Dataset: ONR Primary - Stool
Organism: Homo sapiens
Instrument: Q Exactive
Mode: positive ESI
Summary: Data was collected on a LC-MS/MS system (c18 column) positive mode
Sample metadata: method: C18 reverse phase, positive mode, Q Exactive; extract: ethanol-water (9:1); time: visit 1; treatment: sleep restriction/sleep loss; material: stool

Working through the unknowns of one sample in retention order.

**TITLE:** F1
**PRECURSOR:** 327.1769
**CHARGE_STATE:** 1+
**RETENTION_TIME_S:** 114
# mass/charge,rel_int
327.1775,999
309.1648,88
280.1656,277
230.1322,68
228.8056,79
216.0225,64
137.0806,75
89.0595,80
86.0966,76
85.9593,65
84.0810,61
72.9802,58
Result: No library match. No formula scored well. Low-mass fragments fit 89.0595 C4H9O2+, 86.0966 C5H12N+, 84.0810 C5H10N+.

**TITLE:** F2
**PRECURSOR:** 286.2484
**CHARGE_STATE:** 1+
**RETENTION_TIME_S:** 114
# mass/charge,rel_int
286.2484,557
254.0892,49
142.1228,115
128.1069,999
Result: Tentative composition C15H32N3O2+. (p = 0.64).
Candidates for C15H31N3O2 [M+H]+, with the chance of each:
CCCC(=O)NCCCCNCCCNC(=O)CCC (in silico) (0.11)
CC(C)C(=O)NCCCCNCCCNC(=O)C(C)C (in silico) (0.04)
something else (0.85)
Fragment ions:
286.2484 = precursor
142.1228 = C8H16NO+
128.1069 = C7H14NO+

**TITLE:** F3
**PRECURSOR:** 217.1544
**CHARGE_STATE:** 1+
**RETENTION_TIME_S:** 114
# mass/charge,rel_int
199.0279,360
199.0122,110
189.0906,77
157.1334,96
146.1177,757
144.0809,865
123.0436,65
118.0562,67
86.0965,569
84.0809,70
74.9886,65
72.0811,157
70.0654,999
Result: Tentative composition C10H21N2O3+. This ion alone may not settle the call. (p = 0.72).
Fragment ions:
157.1334 = C8H17N2O+
146.1177 = C7H16NO2+
86.0965 = C5H12N+
84.0809 = C5H10N+
72.0811 = C4H10N+
70.0654 = C4H8N+

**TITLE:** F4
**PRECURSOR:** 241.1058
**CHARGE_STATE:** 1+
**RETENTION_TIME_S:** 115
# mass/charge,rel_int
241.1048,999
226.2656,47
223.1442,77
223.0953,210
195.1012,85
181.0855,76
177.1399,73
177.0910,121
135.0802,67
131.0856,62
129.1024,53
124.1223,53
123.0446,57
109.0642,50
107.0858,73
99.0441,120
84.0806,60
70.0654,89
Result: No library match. No formula scored well. Mass differences fit H2O to 223.0953, CH2O2 to 195.1012, C2H4O2 to 181.0855, CH2O2 + H2O to 177.0910. Low-mass fragments fit 135.0802 C9H11O+, 131.0856 C10H11+, 129.1024 C6H13N2O+, 123.0446 C7H7O2+, 107.0858 C8H11+, 99.0441 C5H7O2+, 84.0806 C5H10N+, 70.0654 C4H8N+.

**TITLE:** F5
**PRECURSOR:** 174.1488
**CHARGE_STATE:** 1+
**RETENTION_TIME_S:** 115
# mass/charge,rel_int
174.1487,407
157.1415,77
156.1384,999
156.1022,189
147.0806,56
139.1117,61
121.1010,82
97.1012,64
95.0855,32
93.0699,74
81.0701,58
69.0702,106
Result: Tentatively 9-aminononanoic acid, NCCCCCCCCC(=O)O (C9H19NO2, [M+H]+). (p = 0.67).
Candidates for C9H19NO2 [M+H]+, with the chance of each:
9-aminononanoic acid, NCCCCCCCCC(=O)O (0.67)
something else (0.33)
Fragment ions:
174.1487 = precursor
156.1384 = C9H18NO+
139.1117 = C9H15O+
121.1010 = C9H13+
97.1012 = C7H13+
93.0699 = C7H9+
81.0701 = C6H9+
69.0702 = C5H9+

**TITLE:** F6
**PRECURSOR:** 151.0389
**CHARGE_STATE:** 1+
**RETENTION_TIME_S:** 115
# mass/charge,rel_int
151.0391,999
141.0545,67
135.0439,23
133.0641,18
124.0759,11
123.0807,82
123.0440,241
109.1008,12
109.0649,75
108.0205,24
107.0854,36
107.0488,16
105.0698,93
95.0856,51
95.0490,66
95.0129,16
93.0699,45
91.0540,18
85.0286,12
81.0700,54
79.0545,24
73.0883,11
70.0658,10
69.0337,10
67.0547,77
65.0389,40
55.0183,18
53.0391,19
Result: The ion is C8H7O3+. A better scan would help confirm this.

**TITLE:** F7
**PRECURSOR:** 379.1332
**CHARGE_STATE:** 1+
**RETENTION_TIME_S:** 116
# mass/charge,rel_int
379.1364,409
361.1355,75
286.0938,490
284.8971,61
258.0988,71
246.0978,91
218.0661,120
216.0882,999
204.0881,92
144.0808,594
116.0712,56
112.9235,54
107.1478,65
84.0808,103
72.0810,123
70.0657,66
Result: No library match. No formula scored well. Low-mass fragments fit 144.0808 C10H10N+, 116.0712 C5H10NO2+, 84.0808 C5H10N+, 72.0810 C4H10N+, 70.0657 C4H8N+.

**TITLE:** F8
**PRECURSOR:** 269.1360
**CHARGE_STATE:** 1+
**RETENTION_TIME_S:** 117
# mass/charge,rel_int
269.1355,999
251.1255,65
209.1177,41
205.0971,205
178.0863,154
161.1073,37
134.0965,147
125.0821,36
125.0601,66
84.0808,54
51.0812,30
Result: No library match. No formula scored well. Mass differences fit H2O to 251.1255. Low-mass fragments fit 161.1073 C10H13N2+, 134.0965 C9H12N+, 125.0821 C5H9N4+, 84.0808 C5H10N+.
